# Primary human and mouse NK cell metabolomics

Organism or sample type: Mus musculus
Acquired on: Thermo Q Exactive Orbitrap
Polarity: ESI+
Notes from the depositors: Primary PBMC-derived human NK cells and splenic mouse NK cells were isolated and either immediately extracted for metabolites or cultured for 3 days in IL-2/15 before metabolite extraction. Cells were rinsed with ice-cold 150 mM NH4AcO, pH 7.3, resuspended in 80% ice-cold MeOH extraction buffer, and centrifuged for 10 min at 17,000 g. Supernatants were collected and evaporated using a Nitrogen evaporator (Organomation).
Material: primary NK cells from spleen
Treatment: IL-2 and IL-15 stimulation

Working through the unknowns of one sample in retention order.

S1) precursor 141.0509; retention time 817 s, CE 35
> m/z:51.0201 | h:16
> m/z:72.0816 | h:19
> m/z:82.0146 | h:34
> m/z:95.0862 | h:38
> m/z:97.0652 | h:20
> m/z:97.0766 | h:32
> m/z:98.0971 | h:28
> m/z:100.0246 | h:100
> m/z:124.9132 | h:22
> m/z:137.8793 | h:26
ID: No annotation. The spectrum may be mixed.

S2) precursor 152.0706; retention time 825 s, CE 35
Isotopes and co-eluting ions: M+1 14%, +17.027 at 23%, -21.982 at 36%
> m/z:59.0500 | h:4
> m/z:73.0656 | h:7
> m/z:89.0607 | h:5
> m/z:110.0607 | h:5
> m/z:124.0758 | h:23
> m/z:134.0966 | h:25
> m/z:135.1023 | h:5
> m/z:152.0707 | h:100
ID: Composition C8H10NO2+; not identified further.

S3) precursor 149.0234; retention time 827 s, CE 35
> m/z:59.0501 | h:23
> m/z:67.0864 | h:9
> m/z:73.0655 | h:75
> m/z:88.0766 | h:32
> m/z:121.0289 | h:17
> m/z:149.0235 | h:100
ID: Composition C8H5O3+; not identified further. A better scan would help confirm this. Much of the strong signal is not assigned to this ion. The spectrum may be mixed.

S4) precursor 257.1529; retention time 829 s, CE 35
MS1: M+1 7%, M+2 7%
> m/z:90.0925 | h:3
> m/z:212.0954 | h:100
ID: Tentative composition C12H21N2O4+. Another ion of the same compound would help confirm this. Much of the strong signal is not assigned to this ion.

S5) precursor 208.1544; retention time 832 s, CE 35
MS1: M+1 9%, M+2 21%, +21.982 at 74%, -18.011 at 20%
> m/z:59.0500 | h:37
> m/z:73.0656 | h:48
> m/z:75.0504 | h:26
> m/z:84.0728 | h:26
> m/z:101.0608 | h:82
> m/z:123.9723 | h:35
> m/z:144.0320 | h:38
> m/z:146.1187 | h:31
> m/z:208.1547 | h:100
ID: Tentative composition C9H22NO4+. Confidence 0.65.
Peaks:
  59.0500 = C3H7O+
  73.0656 = C4H9O+
  101.0608 = C5H9O2+
  208.1547 = precursor

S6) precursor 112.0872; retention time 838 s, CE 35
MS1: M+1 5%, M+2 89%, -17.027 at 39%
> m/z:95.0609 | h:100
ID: [M+H]+ of C5H9N3, probably Histamine, NCCc1c[nH]cn1. Likely class: Organonitrogen compounds. A better scan would help confirm this. Confidence 0.90.
Peaks:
  95.0609 = C5H7N2+ (loss of NH3)
Candidates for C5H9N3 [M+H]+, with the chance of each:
  0.90 Histamine, NCCc1c[nH]cn1
  0.10 none of these

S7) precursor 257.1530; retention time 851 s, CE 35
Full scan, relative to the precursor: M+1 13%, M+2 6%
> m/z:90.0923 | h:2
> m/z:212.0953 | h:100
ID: Tentative composition C12H21N2O4+. Another ion of the same compound would help confirm this. Much of the strong signal is not assigned to this ion.

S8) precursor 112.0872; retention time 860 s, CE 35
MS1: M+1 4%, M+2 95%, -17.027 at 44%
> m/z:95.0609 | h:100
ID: Ion C5H10N3+, likely [M+H]+ of C5H9N3; structure open. Confidence 0.78.
Peaks:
  95.0609 = C5H7N2+ (loss of NH3)
Candidates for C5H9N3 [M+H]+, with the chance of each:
  0.36 Betazole, NCCc1ccn[nH]1
  0.64 none of these

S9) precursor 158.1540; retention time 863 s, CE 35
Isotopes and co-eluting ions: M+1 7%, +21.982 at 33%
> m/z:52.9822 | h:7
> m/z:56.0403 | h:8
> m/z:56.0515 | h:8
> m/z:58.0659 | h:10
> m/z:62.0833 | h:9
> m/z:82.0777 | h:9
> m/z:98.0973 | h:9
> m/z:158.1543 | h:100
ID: Tentative composition C9H20NO+. Confidence 0.72.
Peaks:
  56.0515 = C3H6N+
  58.0659 = C3H8N+
  98.0973 = C6H12N+ (loss of C3H8O)
  158.1543 = precursor

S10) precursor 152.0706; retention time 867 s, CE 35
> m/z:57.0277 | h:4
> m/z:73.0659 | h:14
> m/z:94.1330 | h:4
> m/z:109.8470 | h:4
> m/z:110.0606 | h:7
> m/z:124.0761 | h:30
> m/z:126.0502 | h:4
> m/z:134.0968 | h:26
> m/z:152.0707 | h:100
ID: Composition C8H10NO2+; not identified further. The spectrum may be mixed.

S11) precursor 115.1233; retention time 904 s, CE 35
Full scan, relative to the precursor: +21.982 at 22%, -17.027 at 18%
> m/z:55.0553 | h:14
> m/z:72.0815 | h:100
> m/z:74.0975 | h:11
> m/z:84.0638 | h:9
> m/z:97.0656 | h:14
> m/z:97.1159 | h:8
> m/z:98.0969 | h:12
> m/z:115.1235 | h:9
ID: Ion C6H15N2+, likely [M+H]+ of C6H14N2; structure open. Confidence 0.71.
Peaks:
  55.0553 = C4H7+ (loss of C2H8N2)
  72.0815 = C4H10N+ (loss of C2H5N)
  74.0975 = C4H12N+ (loss of C2H3N)
  98.0969 = C6H12N+ (loss of NH3)
  115.1235 = precursor

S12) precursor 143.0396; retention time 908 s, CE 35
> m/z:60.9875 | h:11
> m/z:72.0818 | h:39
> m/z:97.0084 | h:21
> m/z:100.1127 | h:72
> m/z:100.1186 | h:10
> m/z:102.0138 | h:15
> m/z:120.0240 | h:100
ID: Unassigned. The spectrum may be mixed.

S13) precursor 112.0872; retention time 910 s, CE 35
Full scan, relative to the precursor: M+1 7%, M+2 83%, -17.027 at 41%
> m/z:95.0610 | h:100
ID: Ion C5H10N3+, likely [M+H]+ of C5H9N3; structure open. Confidence 0.89.
Peaks:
  95.0610 = C5H7N2+ (loss of NH3)

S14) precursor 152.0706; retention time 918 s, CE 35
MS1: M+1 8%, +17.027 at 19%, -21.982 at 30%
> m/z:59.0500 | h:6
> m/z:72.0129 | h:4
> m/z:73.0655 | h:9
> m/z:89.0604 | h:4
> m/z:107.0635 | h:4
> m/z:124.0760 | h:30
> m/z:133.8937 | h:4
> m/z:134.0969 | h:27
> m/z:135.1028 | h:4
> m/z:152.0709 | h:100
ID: Composition C8H10NO2+; not identified further.

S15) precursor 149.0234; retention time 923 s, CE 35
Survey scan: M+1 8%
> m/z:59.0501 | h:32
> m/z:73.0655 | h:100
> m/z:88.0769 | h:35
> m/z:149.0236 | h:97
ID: Composition C8H5O3+; not identified further. A better scan would help confirm this. Much of the strong signal is not assigned to this ion.
